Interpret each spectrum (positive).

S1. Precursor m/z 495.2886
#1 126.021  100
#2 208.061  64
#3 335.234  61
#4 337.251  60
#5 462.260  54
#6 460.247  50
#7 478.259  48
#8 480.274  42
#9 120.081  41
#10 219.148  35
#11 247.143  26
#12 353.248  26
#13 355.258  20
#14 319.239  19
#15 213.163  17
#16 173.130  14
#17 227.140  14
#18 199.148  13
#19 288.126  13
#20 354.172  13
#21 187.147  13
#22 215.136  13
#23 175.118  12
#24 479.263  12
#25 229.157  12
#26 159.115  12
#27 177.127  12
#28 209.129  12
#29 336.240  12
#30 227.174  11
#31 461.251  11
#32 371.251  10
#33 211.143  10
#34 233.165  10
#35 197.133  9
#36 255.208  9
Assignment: Tentative formulas, best first: C26H43N2O5S+, score 0.77. Top candidate: [M+NH4]+ of C26H39NO5S. If C26H43N2O5S+: assigned ions: 478.259 C26H40NO5S+, 460.247 C26H38NO4S+, 208.061 C10H10NO4+, 126.021 C2H8NO3S+. Retention time: 4.4 min.

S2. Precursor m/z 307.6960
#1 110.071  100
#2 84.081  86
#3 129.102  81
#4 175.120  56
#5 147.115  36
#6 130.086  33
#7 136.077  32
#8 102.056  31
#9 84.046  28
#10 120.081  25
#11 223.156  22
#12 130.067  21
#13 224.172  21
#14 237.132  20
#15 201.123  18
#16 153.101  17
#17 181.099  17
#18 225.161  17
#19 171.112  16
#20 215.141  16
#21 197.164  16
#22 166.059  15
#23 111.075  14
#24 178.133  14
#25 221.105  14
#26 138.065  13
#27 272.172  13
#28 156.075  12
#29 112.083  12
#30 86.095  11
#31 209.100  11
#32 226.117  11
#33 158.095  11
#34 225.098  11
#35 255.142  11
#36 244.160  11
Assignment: Fragments with one fitting formula: 84.081 C5H10N+. Possible markers: 84.081 (lysine or pipecolate immonium). Retention time: 3.9 min.

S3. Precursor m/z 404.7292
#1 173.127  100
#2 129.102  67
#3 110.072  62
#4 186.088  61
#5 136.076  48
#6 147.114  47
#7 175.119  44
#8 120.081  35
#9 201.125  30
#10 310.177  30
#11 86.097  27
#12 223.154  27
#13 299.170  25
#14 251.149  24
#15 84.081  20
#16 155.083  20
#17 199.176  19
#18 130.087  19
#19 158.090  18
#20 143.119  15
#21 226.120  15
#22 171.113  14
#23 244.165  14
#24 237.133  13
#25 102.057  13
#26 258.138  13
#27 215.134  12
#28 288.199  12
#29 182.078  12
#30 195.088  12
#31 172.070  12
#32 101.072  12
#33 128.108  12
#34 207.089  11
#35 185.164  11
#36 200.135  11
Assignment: Fragments with one fitting formula: 130.087 C6H12NO2+, 128.108 C7H14NO+, 120.081 C8H10N+, 101.072 C4H9N2O+, 86.097 C5H12N+, 84.081 C5H10N+. Possible markers: 120.081 (phenylalanine immonium), 86.097 (leucine or isoleucine immonium), 84.081 (lysine or pipecolate immonium). Retention time: 3.9 min.

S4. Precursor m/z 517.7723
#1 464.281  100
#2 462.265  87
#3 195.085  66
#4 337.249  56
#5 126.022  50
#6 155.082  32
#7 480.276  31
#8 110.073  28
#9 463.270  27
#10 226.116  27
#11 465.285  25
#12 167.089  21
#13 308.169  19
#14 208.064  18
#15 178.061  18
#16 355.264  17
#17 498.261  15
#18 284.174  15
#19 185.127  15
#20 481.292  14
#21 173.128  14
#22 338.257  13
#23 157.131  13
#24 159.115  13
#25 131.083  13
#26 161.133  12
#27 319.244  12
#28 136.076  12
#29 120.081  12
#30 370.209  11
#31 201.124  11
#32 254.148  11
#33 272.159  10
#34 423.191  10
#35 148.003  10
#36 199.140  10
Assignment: Fragments with one fitting formula: 161.133 C12H17+, 120.081 C8H10N+. Retention time: 5.0 min.

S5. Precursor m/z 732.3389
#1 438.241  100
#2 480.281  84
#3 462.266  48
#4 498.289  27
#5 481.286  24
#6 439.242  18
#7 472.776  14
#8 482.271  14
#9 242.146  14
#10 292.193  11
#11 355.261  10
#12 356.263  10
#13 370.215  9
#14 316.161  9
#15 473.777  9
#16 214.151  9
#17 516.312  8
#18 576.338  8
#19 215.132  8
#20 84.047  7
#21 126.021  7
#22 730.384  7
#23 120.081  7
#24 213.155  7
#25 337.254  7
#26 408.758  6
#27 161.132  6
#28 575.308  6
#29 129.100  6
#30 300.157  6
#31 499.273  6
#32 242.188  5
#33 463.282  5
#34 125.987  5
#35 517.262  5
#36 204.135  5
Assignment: Fragments with one fitting formula: 161.132 C12H17+, 120.081 C8H10N+. Retention time: 4.1 min.

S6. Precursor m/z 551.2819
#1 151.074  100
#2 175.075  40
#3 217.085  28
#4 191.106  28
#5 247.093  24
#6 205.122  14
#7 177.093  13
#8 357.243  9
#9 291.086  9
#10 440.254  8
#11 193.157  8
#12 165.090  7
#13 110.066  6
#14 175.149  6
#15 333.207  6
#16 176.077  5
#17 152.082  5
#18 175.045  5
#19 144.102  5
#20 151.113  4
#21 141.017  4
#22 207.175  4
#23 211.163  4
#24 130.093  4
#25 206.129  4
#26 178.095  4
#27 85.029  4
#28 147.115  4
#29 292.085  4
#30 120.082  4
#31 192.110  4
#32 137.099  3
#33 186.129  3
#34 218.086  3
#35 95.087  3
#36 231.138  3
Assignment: Tentative composition C29H43O10+. This scan alone may not settle the call. Confidence 0.80. Retention time: 5.8 min.

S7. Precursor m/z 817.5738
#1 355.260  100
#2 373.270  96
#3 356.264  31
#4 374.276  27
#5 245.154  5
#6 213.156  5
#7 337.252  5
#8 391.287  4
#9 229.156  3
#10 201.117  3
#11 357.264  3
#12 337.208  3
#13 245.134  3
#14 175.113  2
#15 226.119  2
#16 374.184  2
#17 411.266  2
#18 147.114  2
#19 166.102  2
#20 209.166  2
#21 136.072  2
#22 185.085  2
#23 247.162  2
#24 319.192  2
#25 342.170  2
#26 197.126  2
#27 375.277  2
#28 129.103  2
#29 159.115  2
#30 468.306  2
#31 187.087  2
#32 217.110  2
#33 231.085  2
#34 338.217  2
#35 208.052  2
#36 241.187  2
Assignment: Fragments: 373.270 C24H37O3+, 355.260 C24H35O2+, 337.252 C24H33O+, 245.154 C16H21O2+. Tentative composition C48H81O10+. Confidence 0.72. Retention time: 5.4 min.
Chance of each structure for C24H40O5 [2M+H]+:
  cholic acid, CC(CCC(=O)O)C1CCC2C3C(O)CC4CC(O)CCC4(C)C3CC(O)C12C, p=0.30
  not listed, p=0.70

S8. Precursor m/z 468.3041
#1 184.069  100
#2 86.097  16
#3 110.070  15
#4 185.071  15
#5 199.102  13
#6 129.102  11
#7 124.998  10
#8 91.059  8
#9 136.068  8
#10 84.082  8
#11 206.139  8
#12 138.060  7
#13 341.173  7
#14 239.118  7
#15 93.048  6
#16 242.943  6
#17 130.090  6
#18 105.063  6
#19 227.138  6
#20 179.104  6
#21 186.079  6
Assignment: Tentative composition C22H47NO7P+. This scan alone may not settle the call. Retention time: 6.0 min.

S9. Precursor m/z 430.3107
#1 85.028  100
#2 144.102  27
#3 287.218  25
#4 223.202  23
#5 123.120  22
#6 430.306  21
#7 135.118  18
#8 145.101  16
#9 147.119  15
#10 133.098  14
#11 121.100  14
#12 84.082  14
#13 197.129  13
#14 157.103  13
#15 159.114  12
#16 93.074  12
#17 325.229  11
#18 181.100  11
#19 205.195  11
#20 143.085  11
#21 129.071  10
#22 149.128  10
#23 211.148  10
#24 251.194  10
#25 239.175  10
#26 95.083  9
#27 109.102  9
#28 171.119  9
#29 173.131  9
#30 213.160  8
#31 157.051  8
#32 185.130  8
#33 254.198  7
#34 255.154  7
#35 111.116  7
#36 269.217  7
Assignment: Fragments with one fitting formula: 149.128 C6H17N2O2+, 145.101 C11H13+, 144.102 C7H14NO2+, 143.085 C11H11+, 111.116 C8H15+, 85.028 C4H5O2+, 84.082 C5H10N+. Retention time: 5.7 min.

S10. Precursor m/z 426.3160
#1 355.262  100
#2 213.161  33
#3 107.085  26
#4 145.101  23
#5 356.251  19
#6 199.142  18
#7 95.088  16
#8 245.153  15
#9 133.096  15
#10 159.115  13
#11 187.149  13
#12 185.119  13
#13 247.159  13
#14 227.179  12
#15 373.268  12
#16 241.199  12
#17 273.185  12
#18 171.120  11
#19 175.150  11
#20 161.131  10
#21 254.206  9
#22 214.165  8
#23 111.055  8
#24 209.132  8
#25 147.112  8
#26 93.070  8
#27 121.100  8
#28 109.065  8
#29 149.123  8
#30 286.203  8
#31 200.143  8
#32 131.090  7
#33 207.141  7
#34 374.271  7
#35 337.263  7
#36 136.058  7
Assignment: Fragments with one fitting formula: 147.112 C6H15N2O2+, 145.101 C11H13+, 111.055 C5H7N2O+, 107.085 C8H11+, 93.070 C7H9+. Retention time: 5.4 min.

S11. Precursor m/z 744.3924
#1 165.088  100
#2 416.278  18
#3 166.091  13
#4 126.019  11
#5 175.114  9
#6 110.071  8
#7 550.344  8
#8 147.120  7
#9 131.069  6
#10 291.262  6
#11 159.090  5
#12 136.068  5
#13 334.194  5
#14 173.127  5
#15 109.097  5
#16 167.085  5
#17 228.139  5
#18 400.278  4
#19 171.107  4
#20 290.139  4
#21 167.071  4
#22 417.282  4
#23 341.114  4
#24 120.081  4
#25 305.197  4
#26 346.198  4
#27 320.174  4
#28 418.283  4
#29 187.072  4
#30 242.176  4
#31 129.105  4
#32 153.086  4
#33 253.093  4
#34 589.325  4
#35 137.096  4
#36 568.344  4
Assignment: Tentative composition C37H62NO12S+. This scan alone may not settle the call. Some main peaks are unassigned, so the spectrum may be mixed. Retention time: 6.1 min.

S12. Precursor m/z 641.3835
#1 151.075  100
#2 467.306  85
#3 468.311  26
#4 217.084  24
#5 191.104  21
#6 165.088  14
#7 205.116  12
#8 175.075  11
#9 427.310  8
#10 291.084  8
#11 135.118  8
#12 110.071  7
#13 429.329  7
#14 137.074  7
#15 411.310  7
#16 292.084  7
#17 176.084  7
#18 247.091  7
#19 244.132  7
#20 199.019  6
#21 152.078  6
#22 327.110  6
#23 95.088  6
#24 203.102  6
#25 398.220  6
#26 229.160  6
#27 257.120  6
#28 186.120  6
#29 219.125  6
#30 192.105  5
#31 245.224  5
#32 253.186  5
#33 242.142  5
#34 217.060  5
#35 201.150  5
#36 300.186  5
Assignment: Tentative composition C34H57O11+. This scan alone may not settle the call. Retention time: 6.0 min.

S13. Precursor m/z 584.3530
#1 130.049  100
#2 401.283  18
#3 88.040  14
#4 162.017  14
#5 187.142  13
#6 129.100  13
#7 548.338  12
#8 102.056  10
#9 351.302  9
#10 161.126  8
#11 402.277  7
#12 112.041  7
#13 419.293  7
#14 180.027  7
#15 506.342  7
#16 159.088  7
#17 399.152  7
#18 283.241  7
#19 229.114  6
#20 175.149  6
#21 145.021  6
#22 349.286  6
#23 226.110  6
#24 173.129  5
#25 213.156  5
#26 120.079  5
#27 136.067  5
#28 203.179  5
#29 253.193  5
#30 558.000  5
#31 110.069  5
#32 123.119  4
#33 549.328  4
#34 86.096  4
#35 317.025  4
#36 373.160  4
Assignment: Fragments with one fitting formula: 102.056 C4H8NO2+, 88.040 C3H6NO2+. Retention time: 5.3 min.

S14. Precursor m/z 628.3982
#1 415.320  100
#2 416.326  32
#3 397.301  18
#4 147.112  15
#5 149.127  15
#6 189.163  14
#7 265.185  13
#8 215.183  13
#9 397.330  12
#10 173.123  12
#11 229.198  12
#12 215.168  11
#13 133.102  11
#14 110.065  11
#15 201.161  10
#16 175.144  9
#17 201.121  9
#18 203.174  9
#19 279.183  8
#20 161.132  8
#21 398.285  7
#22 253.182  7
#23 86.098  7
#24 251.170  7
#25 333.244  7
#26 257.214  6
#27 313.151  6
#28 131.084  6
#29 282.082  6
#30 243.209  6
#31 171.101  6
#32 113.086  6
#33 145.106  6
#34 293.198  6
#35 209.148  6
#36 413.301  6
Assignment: Fragments with one fitting formula: 161.132 C12H17+, 147.112 C6H15N2O2+, 133.102 C10H13+. Retention time: 5.6 min.

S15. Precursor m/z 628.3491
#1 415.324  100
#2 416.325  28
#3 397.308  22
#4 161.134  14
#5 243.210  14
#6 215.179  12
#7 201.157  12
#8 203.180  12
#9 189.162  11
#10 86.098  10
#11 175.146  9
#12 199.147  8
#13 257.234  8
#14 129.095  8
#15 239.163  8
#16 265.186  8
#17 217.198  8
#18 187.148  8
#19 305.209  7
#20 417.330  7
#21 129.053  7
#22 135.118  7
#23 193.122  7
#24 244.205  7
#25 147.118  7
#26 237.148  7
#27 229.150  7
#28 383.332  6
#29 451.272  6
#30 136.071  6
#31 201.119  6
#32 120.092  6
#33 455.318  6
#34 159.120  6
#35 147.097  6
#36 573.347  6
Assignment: Fragments with one fitting formula: 147.118 C11H15+. Retention time: 5.6 min.

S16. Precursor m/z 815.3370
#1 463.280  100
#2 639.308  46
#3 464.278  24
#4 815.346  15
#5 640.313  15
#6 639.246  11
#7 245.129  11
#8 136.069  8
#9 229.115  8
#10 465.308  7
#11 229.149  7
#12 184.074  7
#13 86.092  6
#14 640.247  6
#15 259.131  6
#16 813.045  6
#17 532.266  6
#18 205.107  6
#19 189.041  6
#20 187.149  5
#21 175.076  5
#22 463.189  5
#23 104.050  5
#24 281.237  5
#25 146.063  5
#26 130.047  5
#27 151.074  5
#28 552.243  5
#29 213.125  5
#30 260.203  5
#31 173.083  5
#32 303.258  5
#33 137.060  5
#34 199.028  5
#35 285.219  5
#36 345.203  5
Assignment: Losses from the precursor: C6H8O6 to 639.308. Fragments with one fitting formula: 104.050 C7H6N+. Retention time: 5.8 min.

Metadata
Organism: Mus musculus
MS platform: maXis
Treatment: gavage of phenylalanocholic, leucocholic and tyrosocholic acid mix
Material: ileum
Health: healthy
Method: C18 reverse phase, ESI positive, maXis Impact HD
Extract: methanol-water (7:3)
Background: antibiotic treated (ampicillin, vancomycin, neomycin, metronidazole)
Data set: Antibiotic Mice All Tissue
MassIVE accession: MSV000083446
